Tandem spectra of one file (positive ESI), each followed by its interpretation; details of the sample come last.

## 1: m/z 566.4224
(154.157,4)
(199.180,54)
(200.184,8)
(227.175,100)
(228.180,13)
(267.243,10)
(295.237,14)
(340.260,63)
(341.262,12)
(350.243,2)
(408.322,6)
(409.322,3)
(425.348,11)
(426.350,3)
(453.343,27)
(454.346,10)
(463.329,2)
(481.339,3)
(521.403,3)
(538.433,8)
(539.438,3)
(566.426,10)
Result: Tentatively Viscumamide, CCC(C)C1NC(=O)C(CC(C)C)NC(=O)C(C(C)CC)NC(=O)C(CC(C)C)NC(=O)C(CC(C)C)NC1=O or a related isomer (C30H55N5O5, [M+H]+). Class: Carboxylic acids and derivatives. tR 633 s.
Annotated peaks: 566.426: C30H56N5O5+ precursor | 538.433: C29H56N5O4+ (loss of CO) | 340.260: C18H34N3O3+ | 267.243: C16H31N2O+ | 199.180: C11H23N2O+
Chance of each structure for C30H55N5O5 [M+H]+: CC(C)CC1NC(=O)C(CC(C)C)NC(=O)C(CC(C)C)NC(=O)C(CC(C)C)NC(=O)C(CC(C)C)NC1=O (0.19) | Viscumamide, CCC(C)C1NC(=O)C(CC(C)C)NC(=O)C(C(C)CC)NC(=O)C(CC(C)C)NC(=O)C(CC(C)C)NC1=O (0.13) | Clavatustide C, CCC(C)C1NC(=O)C(CC(C)C)NC(=O)C(CC(C)C)NC(=O)C(CC(C)C)NC(=O)C(C(C)CC)NC1=O (0.07) | Cyclo-(L-Ile-Leu-Leu-Leu-Leu), CCC(C)C1NC(=O)C(CC(C)C)NC(=O)C(CC(C)C)NC(=O)C(CC(C)C)NC(=O)C(CC(C)C)NC1=O (0.07) | something else (0.54)

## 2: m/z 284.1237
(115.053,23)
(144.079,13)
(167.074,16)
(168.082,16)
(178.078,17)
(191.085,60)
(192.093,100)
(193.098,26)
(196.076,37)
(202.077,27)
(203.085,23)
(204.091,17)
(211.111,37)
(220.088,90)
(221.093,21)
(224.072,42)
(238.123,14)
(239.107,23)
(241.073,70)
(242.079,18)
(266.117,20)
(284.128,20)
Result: Probably not a sample metabolite as such: calcium adduct ion, CaC11H25O4Na+. tR 607 s.

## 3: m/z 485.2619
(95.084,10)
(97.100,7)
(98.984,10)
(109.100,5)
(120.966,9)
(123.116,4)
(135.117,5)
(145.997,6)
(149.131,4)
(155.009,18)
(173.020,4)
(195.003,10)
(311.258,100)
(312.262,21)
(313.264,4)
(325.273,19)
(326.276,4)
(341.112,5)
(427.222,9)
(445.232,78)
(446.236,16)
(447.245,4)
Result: Low-mass fragments fit 97.100 C7H13+. Formula candidates: C25H42O7P+ 0.25. tR 628 s.

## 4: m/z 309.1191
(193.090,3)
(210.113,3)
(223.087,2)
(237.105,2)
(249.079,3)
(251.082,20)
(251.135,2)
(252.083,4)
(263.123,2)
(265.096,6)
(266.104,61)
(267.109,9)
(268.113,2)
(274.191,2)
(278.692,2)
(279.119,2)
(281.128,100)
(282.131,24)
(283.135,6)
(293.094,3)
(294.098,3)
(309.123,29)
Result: Formula candidates: C18H17N2O3+ 0.08. tR 605 s.

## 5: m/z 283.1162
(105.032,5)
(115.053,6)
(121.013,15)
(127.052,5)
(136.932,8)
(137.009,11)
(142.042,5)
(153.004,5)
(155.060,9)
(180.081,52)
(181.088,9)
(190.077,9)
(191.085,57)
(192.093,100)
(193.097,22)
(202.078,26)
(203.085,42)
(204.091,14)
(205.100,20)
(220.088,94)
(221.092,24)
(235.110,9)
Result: Probably not a sample metabolite as such: calcium adduct ion, CaC11H24O4Na+. tR 655 s.

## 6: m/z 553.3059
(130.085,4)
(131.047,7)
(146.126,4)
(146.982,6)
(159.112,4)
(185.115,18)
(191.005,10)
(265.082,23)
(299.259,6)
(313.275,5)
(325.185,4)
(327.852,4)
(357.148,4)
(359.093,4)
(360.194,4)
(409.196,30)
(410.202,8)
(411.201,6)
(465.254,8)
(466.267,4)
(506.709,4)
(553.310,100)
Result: [M+Na]+ of C24H51O10P, probably tris[2-(2-butoxyethoxy)ethyl] phosphate, CCCCOCCOCCOP(=O)(OCCOCCOCCCC)OCCOCCOCCCC. tR 641 s.
Annotated peaks: 553.310: C24H51NaO10P+ precursor | 409.196: C16H35NaO8P+ | 313.275: C19H37O3+ | 299.259: C18H35O3+
Chance of each structure for C24H51O10P [M+Na]+: tris[2-(2-butoxyethoxy)ethyl] phosphate, CCCCOCCOCCOP(=O)(OCCOCCOCCCC)OCCOCCOCCCC (0.71) | something else (0.29)

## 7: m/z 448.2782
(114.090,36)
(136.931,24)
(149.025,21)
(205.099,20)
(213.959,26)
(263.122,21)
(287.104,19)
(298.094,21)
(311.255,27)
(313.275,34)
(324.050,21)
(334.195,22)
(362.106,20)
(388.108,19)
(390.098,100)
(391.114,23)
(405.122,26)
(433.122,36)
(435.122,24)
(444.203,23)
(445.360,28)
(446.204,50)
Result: Ion formula C22H43NO6P+; adduct and structure open. This ion alone may not settle the call. Much of the strong signal is not assigned to this ion. tR 625 s.

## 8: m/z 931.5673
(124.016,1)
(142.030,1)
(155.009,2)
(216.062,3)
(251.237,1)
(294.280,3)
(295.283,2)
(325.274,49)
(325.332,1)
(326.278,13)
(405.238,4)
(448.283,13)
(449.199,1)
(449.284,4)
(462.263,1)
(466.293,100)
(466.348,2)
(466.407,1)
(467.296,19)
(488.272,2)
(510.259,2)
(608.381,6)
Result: Tentative composition C44H89N2O14P2+. tR 617 s.

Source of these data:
Sample origin: Photorhabdus or Xenorhabdus
MS platform: impact
Preparation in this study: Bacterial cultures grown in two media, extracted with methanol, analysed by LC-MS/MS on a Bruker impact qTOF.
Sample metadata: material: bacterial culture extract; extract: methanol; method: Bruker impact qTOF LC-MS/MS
Project: PhotoXeno Thai screen
